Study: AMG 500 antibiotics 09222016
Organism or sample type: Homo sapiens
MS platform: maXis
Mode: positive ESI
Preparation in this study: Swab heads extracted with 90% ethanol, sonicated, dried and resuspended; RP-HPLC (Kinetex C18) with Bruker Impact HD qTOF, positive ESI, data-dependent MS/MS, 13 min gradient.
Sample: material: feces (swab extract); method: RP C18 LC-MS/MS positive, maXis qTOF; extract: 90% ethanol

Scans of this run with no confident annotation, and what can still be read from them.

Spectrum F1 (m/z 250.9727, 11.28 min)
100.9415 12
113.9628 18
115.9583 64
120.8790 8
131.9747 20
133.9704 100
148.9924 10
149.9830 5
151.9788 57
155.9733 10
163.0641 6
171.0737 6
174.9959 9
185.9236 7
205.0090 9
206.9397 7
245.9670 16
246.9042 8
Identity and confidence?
Reads as inorganic or metal-containing ion. Confidence 0.80.

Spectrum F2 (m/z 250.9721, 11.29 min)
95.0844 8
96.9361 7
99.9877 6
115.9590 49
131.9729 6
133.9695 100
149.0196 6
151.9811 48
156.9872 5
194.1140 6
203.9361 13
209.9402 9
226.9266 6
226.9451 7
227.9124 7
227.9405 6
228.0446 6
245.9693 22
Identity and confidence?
Reads as inorganic or metal-containing ion. Confidence 0.80.

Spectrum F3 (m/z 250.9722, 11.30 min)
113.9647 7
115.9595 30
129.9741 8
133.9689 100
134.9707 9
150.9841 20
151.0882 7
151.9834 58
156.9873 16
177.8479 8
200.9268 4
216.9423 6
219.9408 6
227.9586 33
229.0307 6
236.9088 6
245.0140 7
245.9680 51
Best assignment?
Reads as inorganic or metal-containing ion. Confidence 0.80.

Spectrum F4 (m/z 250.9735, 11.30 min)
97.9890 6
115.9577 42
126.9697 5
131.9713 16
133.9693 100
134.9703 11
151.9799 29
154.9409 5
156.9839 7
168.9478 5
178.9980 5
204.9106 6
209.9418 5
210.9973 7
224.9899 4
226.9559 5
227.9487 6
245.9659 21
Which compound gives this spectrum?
Reads as inorganic or metal-containing ion. Confidence 0.80.

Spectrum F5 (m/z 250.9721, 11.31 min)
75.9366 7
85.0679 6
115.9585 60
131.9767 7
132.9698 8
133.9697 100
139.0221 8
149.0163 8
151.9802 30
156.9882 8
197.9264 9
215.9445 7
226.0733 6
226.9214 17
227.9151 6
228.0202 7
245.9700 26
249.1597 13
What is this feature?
Reads as inorganic or metal-containing ion. Confidence 0.80.

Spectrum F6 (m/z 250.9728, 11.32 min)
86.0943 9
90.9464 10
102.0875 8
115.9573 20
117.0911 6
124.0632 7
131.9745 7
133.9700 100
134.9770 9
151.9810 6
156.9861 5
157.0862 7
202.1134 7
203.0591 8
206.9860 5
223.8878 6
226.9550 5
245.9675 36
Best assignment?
Reads as inorganic or metal-containing ion. Confidence 0.65.

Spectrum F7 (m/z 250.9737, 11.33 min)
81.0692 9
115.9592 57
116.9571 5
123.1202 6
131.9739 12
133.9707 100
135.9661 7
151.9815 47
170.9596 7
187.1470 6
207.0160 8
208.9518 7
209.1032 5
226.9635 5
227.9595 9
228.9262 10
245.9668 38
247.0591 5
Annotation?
Reads as inorganic or metal-containing ion. Confidence 0.80.

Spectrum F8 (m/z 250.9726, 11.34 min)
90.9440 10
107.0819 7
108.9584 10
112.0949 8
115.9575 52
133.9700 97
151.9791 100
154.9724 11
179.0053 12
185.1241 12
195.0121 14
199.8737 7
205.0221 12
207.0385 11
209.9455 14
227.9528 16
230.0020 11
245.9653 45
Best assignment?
Reads as inorganic or metal-containing ion. Confidence 0.80.

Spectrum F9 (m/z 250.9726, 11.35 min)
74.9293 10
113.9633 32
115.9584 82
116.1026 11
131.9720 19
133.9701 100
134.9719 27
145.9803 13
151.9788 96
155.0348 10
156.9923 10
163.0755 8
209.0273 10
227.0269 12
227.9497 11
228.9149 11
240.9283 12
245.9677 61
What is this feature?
Reads as inorganic or metal-containing ion. Confidence 0.80.

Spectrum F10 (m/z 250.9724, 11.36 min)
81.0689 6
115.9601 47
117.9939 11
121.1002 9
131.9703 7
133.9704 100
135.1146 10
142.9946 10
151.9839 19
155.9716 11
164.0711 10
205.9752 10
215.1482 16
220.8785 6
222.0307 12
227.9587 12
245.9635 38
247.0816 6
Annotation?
Reads as inorganic or metal-containing ion. Confidence 0.80.

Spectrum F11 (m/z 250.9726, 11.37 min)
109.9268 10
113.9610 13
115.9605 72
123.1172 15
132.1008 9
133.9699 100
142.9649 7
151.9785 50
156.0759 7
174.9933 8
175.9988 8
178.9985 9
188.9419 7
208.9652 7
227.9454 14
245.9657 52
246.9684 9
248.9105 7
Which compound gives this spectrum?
Reads as inorganic or metal-containing ion. Confidence 0.80.

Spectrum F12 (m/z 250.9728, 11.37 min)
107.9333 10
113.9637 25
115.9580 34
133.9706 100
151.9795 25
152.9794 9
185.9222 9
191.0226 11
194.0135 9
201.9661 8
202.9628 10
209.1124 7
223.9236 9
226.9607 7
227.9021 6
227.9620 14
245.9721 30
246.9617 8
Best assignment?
Reads as inorganic or metal-containing ion. Confidence 0.80.

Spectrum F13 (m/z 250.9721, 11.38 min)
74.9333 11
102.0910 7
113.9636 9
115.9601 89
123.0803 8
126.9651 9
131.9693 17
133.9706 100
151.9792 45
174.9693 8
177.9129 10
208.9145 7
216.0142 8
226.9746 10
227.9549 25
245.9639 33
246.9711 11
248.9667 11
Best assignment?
Reads as inorganic or metal-containing ion. Confidence 0.80.

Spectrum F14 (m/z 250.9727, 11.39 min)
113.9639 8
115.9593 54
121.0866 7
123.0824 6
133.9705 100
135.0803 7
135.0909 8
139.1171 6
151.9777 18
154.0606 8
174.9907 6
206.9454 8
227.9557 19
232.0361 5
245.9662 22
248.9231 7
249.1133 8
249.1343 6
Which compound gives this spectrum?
Reads as inorganic or metal-containing ion. Confidence 0.80.

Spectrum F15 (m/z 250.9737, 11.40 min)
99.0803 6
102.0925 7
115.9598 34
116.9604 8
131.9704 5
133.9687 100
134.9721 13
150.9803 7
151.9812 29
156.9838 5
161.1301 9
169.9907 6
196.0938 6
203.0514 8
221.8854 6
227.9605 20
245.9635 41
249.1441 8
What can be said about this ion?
Reads as inorganic or metal-containing ion. Confidence 0.80.

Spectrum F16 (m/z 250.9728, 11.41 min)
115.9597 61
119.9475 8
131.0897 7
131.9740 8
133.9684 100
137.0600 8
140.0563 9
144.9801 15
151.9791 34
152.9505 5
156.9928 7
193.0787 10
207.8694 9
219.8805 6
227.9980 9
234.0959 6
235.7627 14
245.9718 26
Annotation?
Reads as inorganic or metal-containing ion. Confidence 0.80.

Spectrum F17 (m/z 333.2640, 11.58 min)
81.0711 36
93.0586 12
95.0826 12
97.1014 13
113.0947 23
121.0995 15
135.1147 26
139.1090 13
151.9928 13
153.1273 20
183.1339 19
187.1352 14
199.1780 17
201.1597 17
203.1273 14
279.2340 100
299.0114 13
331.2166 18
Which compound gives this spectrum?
No formula scored well. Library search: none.

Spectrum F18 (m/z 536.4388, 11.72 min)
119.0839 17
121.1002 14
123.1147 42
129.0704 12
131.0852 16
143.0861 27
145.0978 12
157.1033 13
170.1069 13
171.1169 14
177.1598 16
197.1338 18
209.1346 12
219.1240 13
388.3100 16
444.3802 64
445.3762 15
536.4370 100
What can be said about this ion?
By mass alone: 131.0852 C10H11+. No formula scored well. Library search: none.

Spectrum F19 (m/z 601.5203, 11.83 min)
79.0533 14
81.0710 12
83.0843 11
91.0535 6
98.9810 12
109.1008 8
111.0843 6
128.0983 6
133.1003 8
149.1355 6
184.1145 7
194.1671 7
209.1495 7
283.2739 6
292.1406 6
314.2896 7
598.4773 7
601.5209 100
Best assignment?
By mass alone: 133.1003 C10H13+, 109.1008 C8H13+, 91.0535 C7H7+. Often a marker: 91.0535 (benzyl or tropylium); isomers are possible. No formula scored well. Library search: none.

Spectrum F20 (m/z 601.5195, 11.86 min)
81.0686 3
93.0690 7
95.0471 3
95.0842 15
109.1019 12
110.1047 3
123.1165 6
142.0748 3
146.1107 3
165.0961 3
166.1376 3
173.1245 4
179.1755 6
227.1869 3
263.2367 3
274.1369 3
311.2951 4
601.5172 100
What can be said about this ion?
Tentative composition C39H69O4+.

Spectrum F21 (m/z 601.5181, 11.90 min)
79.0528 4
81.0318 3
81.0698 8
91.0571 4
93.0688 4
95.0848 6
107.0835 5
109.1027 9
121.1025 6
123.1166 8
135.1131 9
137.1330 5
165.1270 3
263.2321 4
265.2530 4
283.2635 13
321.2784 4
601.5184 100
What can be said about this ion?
By mass alone: 165.1270 C11H17O+, 123.1166 C9H15+, 95.0848 C7H11+, 81.0698 C6H9+. No formula scored well. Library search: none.

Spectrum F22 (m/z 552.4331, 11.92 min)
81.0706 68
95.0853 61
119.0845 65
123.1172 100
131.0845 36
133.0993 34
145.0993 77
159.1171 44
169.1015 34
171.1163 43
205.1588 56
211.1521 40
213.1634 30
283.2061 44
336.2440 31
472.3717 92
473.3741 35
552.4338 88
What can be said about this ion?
By mass alone: 171.1163 C13H15+, 95.0853 C7H11+. No formula scored well. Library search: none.

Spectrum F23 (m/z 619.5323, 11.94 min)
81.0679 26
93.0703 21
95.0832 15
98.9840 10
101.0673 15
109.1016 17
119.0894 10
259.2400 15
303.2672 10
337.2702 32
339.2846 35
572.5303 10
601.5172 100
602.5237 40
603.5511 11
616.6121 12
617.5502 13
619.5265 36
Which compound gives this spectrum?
Composition C39H71O5+; not identified further. This scan alone may not settle the call.

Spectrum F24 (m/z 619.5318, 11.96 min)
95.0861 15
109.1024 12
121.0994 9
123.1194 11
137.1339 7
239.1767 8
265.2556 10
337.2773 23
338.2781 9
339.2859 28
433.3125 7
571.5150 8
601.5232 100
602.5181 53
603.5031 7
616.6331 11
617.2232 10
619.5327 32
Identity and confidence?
Composition C39H71O5+; not identified further. This scan alone may not settle the call.

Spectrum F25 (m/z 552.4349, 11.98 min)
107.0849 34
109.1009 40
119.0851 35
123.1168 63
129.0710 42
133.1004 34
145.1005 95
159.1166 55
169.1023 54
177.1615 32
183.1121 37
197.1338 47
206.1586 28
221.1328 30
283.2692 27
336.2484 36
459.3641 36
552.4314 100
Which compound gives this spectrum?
By mass alone: 159.1166 C12H15+, 145.1005 C11H13+, 133.1004 C10H13+, 123.1168 C9H15+, 119.0851 C9H11+, 109.1009 C8H13+, 107.0849 C8H11+. No formula scored well. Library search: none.
